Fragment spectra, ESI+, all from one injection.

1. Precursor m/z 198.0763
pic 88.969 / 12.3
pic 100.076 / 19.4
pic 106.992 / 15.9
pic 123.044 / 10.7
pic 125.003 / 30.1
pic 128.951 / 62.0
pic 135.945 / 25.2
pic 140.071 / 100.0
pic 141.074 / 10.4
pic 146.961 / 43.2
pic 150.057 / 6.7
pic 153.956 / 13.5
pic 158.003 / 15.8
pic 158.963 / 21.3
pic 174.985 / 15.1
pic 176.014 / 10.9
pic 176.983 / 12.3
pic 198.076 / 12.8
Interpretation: Ion formula probably C9H12NO4+. This scan alone may not settle the call. Some main peaks are unassigned, so the spectrum may be mixed. Eluted at 1.7 min.

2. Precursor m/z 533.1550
pic 130.051 / 17.8 [C5H8NO3+]
pic 138.057 / 16.5
pic 162.024 / 17.7
pic 166.052 / 20.6
pic 170.029 / 7.2 [C3H8NO7+]
pic 177.033 / 70.1
pic 179.048 / 34.4 [C5H11N2O3S+]
pic 196.043 / 100.0 [C9H10NO2S+]
pic 198.024 / 23.0 [C4H8NO8+]
pic 210.025 / 26.4 [C5H8NO8+]
pic 231.047 / 21.9
pic 233.062 / 14.9 [C4H13N2O9+]
pic 251.052 / 23.8
pic 299.069 / 38.8 [C12H15N2O5S+]
pic 337.052 / 9.0
pic 354.078 / 7.8
pic 404.117 / 9.9
pic 458.129 / 8.4
Interpretation: C20H29N4O11S+; most likely C20H28N4O11S as [M+H]+. No structure assigned. Likely class: Carboxylic acids and derivatives. (p = 0.78). Eluted at 1.6 min.

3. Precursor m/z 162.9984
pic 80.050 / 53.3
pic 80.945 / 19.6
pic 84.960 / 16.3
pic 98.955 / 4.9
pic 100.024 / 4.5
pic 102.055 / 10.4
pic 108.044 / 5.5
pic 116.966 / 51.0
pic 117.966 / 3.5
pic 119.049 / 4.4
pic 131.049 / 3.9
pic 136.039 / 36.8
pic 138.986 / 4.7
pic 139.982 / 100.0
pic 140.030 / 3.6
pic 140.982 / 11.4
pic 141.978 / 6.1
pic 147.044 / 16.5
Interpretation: Likely inorganic or metal-containing ion. This scan alone may not settle the call. (p = 0.78). Eluted at 1.7 min.

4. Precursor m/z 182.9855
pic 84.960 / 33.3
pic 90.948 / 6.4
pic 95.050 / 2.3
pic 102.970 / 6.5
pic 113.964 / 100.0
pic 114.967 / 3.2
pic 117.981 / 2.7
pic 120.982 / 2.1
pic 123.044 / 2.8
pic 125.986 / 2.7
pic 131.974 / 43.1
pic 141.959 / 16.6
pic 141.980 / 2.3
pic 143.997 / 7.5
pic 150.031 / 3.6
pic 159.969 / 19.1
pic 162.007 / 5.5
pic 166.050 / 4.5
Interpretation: Likely inorganic or metal-containing ion. (p = 0.80). Eluted at 1.6 min.

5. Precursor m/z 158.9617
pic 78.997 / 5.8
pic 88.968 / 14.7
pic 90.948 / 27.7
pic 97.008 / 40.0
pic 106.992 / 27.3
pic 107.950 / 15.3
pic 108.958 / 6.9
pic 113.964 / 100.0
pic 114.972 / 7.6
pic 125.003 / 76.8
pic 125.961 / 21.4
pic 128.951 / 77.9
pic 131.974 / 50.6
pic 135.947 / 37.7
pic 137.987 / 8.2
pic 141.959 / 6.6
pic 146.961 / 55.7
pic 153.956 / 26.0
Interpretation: Likely inorganic or metal-containing ion. (p = 0.80). Eluted at 1.7 min.

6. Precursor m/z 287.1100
pic 84.081 / 1.1
pic 84.960 / 1.5
pic 86.097 / 1.4
pic 90.977 / 22.1
pic 125.059 / 4.4
pic 137.889 / 1.1
pic 139.039 / 8.7 [C7H7O3+]
pic 185.042 / 51.4 [C6H10NaO5+]
pic 186.047 / 1.5
pic 208.148 / 1.1
pic 220.935 / 8.0
pic 237.912 / 6.6
pic 240.914 / 1.3
pic 255.920 / 1.4
pic 265.907 / 1.5
pic 287.110 / 100.0 [C11H20NaO7+ (precursor)]
Interpretation: C11H20NaO7+; most likely C11H20O7 as [M+Na]+. No structure assigned. (p = 0.80). Eluted at 1.6 min.
Candidates for C11H20O7 [M+Na]+, with the chance of each: 0.15 CC(C)CC(=O)OC1OC(CO)C(O)C(O)C1O | 0.06 CCC(C)C(=O)OC1OC(CO)C(O)C(O)C1O (in silico) | 0.79 none of these

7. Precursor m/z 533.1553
pic 130.051 / 17.2
pic 138.057 / 15.0
pic 162.024 / 10.7 [C8H6N2S+•]
pic 166.052 / 17.9
pic 170.029 / 14.2 [C3H8NO7+]
pic 177.033 / 50.3
pic 179.049 / 27.1
pic 196.043 / 100.0 [C9H10NO2S+]
pic 197.048 / 11.2
pic 198.022 / 22.3 [C8H8NO3S+]
pic 210.025 / 32.4 [C5H8NO8+]
pic 233.061 / 9.8 [C4H13N2O9+]
pic 251.052 / 15.8
pic 299.069 / 36.8 [C12H15N2O5S+]
pic 337.053 / 6.9
pic 404.121 / 12.4
pic 426.103 / 6.6 [C18H20NO11+]
pic 458.125 / 8.3
Interpretation: C20H29N4O11S+; most likely C20H28N4O11S as [M+H]+. No structure assigned. Likely class: Carboxylic acids and derivatives. (p = 0.78). Eluted at 1.5 min.

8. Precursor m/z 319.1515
pic 86.097 / 3.0
pic 102.092 / 8.7 [C5H12NO+]
pic 123.118 / 4.1
pic 132.046 / 3.2
pic 146.061 / 4.5 [C9H8NO+]
pic 147.046 / 4.9
pic 188.072 / 6.6 [C11H10NO2+]
pic 231.080 / 9.5
pic 233.143 / 11.5
pic 256.912 / 4.4
pic 259.123 / 14.0
pic 270.032 / 9.7
pic 277.129 / 100.0 [C13H17N4O3+]
pic 278.132 / 21.4
pic 284.115 / 3.5
pic 302.124 / 61.8 [C14H16N5O3+]
pic 303.132 / 13.5 [C14H17N5O3+•]
pic 319.152 / 71.9 [C14H19N6O3+ (precursor)]
Interpretation: Ion formula probably C14H19N6O3+. (p = 0.77). Eluted at 1.8 min.

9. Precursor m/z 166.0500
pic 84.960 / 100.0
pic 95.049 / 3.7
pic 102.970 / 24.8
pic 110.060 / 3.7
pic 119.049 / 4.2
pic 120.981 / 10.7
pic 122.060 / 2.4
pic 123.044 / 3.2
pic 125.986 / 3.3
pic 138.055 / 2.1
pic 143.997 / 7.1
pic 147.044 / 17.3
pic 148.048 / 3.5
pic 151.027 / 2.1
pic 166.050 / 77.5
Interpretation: Ion formula probably C8H8NO3+. May be an in-source fragment. Some main peaks are unassigned, so the spectrum may be mixed. Eluted at 1.7 min.

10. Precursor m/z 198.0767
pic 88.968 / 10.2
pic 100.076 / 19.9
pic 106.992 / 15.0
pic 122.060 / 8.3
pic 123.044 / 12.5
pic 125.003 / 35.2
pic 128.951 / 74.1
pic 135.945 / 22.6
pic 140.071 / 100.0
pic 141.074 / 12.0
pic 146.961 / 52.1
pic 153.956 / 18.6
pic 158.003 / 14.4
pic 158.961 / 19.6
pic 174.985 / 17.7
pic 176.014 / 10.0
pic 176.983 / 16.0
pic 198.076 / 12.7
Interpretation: Ion formula probably C9H12NO4+. This scan alone may not settle the call. Some main peaks are unassigned, so the spectrum may be mixed. Eluted at 1.6 min.

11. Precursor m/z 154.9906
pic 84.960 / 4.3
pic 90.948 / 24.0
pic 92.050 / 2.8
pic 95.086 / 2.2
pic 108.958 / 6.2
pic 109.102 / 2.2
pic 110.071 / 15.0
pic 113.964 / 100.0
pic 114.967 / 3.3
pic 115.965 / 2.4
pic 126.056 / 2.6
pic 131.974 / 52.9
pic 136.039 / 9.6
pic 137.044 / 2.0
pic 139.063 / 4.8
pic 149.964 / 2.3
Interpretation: Likely inorganic or metal-containing ion. (p = 0.80). Eluted at 1.7 min.

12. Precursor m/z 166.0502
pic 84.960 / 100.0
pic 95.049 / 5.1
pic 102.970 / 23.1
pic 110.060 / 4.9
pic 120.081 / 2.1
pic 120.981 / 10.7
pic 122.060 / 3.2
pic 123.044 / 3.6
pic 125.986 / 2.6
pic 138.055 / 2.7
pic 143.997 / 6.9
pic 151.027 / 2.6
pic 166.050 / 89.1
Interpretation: The ion is C8H8NO3+. May be an in-source fragment. Some main peaks are unassigned, so the spectrum may be mixed. Eluted at 1.6 min.

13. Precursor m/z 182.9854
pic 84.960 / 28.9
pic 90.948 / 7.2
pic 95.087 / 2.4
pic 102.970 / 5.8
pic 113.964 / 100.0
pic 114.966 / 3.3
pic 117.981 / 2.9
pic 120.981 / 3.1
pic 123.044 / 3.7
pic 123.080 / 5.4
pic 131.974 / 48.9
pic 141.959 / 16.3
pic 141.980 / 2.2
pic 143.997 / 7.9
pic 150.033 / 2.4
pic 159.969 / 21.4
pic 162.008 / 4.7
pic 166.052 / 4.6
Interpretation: Likely inorganic or metal-containing ion. (p = 0.80). Eluted at 1.8 min.

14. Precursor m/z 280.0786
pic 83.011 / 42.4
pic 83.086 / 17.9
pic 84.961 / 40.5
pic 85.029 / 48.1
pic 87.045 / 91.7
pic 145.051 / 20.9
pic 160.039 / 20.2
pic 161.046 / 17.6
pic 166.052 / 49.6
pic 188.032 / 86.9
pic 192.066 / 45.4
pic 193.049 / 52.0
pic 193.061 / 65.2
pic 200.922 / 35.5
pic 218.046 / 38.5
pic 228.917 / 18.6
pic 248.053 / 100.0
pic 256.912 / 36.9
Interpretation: Neutral losses: CH4O to 248.053. By mass alone: 87.045 C4H7O2+, 85.029 C4H5O2+, 83.086 C6H11+. Formula: undetermined. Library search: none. Eluted at 1.6 min.

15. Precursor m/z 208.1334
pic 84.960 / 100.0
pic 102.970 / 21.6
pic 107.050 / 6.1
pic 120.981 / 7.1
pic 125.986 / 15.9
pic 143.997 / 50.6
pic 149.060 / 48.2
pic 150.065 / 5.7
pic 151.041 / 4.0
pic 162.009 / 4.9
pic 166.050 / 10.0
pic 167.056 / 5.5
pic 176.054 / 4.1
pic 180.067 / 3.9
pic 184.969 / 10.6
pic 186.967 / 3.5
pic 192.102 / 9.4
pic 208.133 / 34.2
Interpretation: Ion formula probably C12H18NO2+. Some main peaks are unassigned, so the spectrum may be mixed. Eluted at 1.5 min.

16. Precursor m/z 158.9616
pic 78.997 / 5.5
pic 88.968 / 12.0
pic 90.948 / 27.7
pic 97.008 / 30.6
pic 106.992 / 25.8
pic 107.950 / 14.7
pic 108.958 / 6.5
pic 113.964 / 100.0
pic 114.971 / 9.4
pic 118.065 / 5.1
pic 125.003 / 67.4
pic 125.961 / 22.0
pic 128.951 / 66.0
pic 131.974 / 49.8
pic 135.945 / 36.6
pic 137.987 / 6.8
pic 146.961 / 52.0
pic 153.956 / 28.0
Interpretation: Likely inorganic or metal-containing ion. (p = 0.80). Eluted at 1.6 min.

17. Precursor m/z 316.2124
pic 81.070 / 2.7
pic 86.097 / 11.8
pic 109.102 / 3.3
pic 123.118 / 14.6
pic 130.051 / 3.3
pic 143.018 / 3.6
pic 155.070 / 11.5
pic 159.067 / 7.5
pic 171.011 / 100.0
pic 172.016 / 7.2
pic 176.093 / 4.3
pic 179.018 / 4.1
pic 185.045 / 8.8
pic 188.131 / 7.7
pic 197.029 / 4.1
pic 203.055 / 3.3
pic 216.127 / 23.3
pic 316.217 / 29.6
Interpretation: Ion formula probably C16H30NO5+. This scan alone may not settle the call. Some main peaks are unassigned, so the spectrum may be mixed. Eluted at 1.5 min.

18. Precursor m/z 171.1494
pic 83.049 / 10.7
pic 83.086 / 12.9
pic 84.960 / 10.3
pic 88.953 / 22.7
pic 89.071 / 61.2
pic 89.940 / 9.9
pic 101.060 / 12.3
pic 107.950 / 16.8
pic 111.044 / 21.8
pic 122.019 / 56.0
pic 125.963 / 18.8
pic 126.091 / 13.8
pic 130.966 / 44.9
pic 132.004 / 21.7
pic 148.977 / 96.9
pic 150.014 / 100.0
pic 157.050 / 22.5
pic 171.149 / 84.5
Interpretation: Ion formula probably C9H19N2O+. May be an in-source fragment. Some main peaks are unassigned, so the spectrum may be mixed. Eluted at 1.5 min.

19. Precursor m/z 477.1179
pic 130.052 / 6.6
pic 140.070 / 5.9
pic 173.029 / 4.6 [C3H9O8+]
pic 177.035 / 3.1
pic 182.030 / 6.7 [C4H8NO7+]
pic 198.025 / 5.9 [C4H8NO8+]
pic 201.022 / 78.2 [C8H9O4S+]
pic 202.025 / 17.1
pic 203.020 / 4.9
pic 210.022 / 100.0 [C9H8NO3S+]
pic 211.025 / 14.6
pic 212.019 / 2.2
pic 226.017 / 9.9 [C9H8NO4S+]
pic 251.052 / 8.4
pic 297.053 / 49.4 [C12H13N2O5S+]
pic 298.061 / 8.1
pic 315.063 / 12.0 [C12H15N2O6S+]
pic 447.356 / 2.5
Interpretation: Ion formula probably C18H25N2O11S+. This scan alone may not settle the call. (p = 0.81). Eluted at 1.6 min.

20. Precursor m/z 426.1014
pic 140.068 / 17.1 [C5H11NNaO2+]
pic 147.046 / 1.4
pic 152.973 / 0.7
pic 185.042 / 4.9 [C6H10NaO5+]
pic 203.055 / 1.2
pic 227.243 / 0.7
pic 232.931 / 1.1
pic 240.021 / 1.3
pic 264.047 / 33.2 [C10H11NNaO6+]
pic 265.055 / 4.0 [C9H13O9+]
pic 265.108 / 1.2
pic 280.019 / 0.8
pic 298.026 / 0.8
pic 352.065 / 1.1
pic 411.083 / 2.9
pic 426.101 / 100.0 [C16H21NNaO11+ (precursor)]
Interpretation: C16H21NNaO11+; most likely C16H21NO11 as [M+Na]+. No structure assigned. (p = 0.82). Eluted at 1.7 min.
Candidates for C16H21NO11 [M+Na]+, with the chance of each: 0.13 COc1ccc2c(c1OC)OC(OC1OC(CO)C(O)C(O)C1O)C(=O)N2O | 0.87 none of these

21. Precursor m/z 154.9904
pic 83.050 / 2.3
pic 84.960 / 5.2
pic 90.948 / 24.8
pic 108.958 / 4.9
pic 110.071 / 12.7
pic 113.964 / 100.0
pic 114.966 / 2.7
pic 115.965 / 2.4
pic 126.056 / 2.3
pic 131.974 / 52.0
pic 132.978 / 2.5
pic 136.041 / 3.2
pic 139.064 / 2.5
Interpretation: Likely inorganic or metal-containing ion. (p = 0.80). Eluted at 1.6 min.

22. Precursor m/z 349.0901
pic 90.977 / 6.1
pic 147.046 / 2.0
pic 185.042 / 79.8 [C6H10NaO5+]
pic 186.048 / 6.0
pic 187.037 / 22.5 [C9H8NaO3+]
pic 188.035 / 7.7
pic 349.089 / 100.0 [C15H18NaO8+ (precursor)]
Interpretation: Likely Coumaroyl Hexoside, O=C(C=Cc1ccc(O)cc1)OC1OC(CO)C(O)C(O)C1O or a close isomer (C15H18O8, [M+Na]+). This scan alone may not settle the call. (p = 0.72). Eluted at 1.7 min.
Candidates for C15H18O8 [M+Na]+, with the chance of each: 0.10 Coumaroyl Hexoside, O=C(C=Cc1ccc(O)cc1)OC1OC(CO)C(O)C(O)C1O | 0.03 O=C(O)C=Cc1ccc(OC2OC(CO)C(O)C(O)C2O)cc1 | 0.87 none of these

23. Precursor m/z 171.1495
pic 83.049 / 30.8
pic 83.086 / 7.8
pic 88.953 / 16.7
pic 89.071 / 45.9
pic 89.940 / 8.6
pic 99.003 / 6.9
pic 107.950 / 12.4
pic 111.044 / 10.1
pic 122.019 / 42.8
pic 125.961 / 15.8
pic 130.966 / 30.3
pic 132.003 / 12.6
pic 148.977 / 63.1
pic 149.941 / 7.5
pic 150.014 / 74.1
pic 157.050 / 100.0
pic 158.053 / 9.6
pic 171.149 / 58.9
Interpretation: Ion formula probably C9H19N2O+. The call may need more than this one scan. Some main peaks are unassigned, so the spectrum may be mixed. Eluted at 1.6 min.

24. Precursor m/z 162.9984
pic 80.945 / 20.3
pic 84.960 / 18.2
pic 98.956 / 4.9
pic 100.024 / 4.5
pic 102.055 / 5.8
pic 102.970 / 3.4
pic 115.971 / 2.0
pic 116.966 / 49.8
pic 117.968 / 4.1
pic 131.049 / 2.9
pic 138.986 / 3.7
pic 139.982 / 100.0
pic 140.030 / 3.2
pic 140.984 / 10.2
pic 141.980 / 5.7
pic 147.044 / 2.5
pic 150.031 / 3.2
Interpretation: Likely inorganic or metal-containing ion. (p = 0.80). Eluted at 1.6 min.

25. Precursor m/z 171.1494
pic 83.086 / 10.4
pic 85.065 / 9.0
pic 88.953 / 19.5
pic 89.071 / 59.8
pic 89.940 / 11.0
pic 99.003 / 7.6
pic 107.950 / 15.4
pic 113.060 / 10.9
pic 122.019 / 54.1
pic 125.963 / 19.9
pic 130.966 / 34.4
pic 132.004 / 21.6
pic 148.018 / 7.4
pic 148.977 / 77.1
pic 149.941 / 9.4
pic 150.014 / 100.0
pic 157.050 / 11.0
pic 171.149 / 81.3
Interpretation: Ion formula probably C9H19N2O+. The call may need more than this one scan. Some main peaks are unassigned, so the spectrum may be mixed. Eluted at 1.7 min.

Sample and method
Source: Zea mays with Bacillus subtilis
Mass spectrometer: Q-Exactive
Preparation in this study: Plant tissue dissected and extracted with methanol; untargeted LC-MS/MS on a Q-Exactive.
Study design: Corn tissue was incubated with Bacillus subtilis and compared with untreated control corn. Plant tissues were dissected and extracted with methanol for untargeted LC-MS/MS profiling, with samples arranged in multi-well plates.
Material: corn plant tissue
Treatment: Bacillus subtilis inoculation
Extract: methanol
Data set: Corn-Bacillus Interaction V
